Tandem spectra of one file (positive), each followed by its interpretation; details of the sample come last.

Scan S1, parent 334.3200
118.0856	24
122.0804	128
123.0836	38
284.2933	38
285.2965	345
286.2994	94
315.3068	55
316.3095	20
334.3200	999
Low-mass fragments fit 122.0804 C4H12NO3+, 118.0856 C5H12NO2+. No formula scored well. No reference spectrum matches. Retention 17.4 min.

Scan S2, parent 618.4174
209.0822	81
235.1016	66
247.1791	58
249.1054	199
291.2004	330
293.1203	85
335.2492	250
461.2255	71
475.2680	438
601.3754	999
The ion is C32H60NO10+. A better scan would help confirm this. Some main peaks are unassigned, so the spectrum may be mixed. Retention 17.3 min.

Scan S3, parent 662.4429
205.0413	65
235.0696	109
247.1616	86
249.0778	261	C16H11NO2+•
291.1813	487	C17H25NO3+•
293.1057	108
335.2066	253	C19H29NO4+•
519.2893	288
644.6234	98
645.4401	999	C34H63NO10+•
The ion is C34H64NO11+. Likely class: Phenol ethers. A better scan would help confirm this. Retention 16.8 min.

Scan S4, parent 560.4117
103.0383	999	C4H7O3+
121.0640	683	C8H9O+
133.0850	651
147.0794	197	C10H11O+
165.0898	494	C10H13O2+
209.1158	124	C12H17O3+
247.2040	191	C17H27O+
261.2195	492	C18H29O+
291.2300	133	C19H31O2+
305.2454	410	C20H33O2+
Best ion formula, uncertain: C30H58NO8+. Retention 16.4 min.
Possible structures for C30H54O8 [M+NH4]+ (probability): CCCCCCCCCCc1ccc(OCCOCCOCCOCCOCCOCCOCCO)cc1 (in silico): 0.07; CCCCCCCC(C)(C)c1ccc(OCCOCCOCCOCCOCCOCCOCCO)cc1 (in silico): 0.03; not listed: 0.90

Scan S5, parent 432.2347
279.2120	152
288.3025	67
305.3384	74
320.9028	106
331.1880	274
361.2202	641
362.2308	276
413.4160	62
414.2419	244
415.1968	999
Best ion formula, uncertain: C24H34NO6+. A better scan would help confirm this. Retention 16.8 min.

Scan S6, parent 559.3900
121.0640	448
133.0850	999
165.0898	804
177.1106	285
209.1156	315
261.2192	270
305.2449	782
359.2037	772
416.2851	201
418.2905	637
No formula scored well. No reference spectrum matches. Retention 16.6 min.

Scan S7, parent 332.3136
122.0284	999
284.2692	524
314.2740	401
Best ion formula, uncertain: C19H42NO3+. A better scan would help confirm this. Retention 17.3 min.

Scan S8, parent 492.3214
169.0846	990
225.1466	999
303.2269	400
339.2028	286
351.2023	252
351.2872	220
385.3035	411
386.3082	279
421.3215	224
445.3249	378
Best ion formula, uncertain: C28H47NO4P+. A better scan would help confirm this. Retention 17.5 min.

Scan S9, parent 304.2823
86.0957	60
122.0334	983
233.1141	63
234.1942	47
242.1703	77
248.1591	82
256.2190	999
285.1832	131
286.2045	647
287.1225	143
The ion is C17H38NO3+. A better scan would help confirm this. Some main peaks are unassigned, so the spectrum may be mixed. Retention 17.1 min.

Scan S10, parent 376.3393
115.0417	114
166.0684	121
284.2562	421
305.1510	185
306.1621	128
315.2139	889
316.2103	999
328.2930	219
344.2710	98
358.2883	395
The ion is C21H46NO4+. A better scan would help confirm this. Retention 16.8 min.

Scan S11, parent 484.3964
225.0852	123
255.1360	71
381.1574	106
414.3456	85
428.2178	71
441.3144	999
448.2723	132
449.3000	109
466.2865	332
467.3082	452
Best ion formula, uncertain: C28H54NO5+. A better scan would help confirm this. Some main peaks are unassigned, so the spectrum may be mixed. Retention 16.5 min.

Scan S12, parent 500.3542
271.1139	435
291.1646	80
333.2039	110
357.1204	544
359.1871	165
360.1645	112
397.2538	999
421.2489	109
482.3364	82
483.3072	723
Best ion formula, uncertain: C27H50NO7+. A better scan would help confirm this. Some main peaks are unassigned, so the spectrum may be mixed. Retention 17.2 min.

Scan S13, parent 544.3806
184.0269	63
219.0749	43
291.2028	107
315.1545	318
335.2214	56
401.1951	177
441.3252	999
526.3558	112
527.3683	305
Best ion formula, uncertain: C29H54NO8+. A better scan would help confirm this. Retention 16.8 min.

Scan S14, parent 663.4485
383.1374	117	C22H24O4P+
439.2001	513	C26H32O4P+
495.2620	999	C30H40O4P+
551.3248	152	C34H48O4P+
Likely Tris(2,4-di-tert-butylphenyl)phosphate, CC(C)(C)c1ccc(OP(=O)(Oc2ccc(C(C)(C)C)cc2C(C)(C)C)Oc2ccc(C(C)(C)C)cc2C(C)(C)C)c(C(C)(C)C)c1 or a close isomer (C42H63O4P, [M+H]+). Likely class: Organic phosphoric acids and derivatives. Retention 16.6 min.
Possible structures for C42H63O4P [M+H]+ (probability): Tris(2,4-di-tert-butylphenyl)phosphate, CC(C)(C)c1ccc(OP(=O)(Oc2ccc(C(C)(C)C)cc2C(C)(C)C)Oc2ccc(C(C)(C)C)cc2C(C)(C)C)c(C(C)(C)C)c1: 0.43; tris(3,5-ditert-butylphenyl) phosphate, CC(C)(C)c1cc(OP(=O)(Oc2cc(C(C)(C)C)cc(C(C)(C)C)c2)Oc2cc(C(C)(C)C)cc(C(C)(C)C)c2)cc(C(C)(C)C)c1: 0.03; not listed: 0.54

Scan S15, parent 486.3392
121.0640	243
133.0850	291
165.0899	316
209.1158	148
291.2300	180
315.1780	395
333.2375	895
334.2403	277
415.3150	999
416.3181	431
Likely formula C26H44O7 ([M+NH4]+, ion C26H48NO7+). Retention 16.9 min.

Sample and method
Organism or sample type: Homo sapiens
Instrument: LTQ Orbitrap Velos
Preparation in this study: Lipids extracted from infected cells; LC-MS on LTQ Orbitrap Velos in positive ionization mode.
Sample metadata: method: lipidomics, positive ionization, LTQ Orbitrap Velos; strain: 2B4; time: 0 h post-infection; material: cells; treatment: icSARS-CoV infection; dose: MOI 5
Data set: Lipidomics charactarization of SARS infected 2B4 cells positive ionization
Tags: proteomics
MassIVE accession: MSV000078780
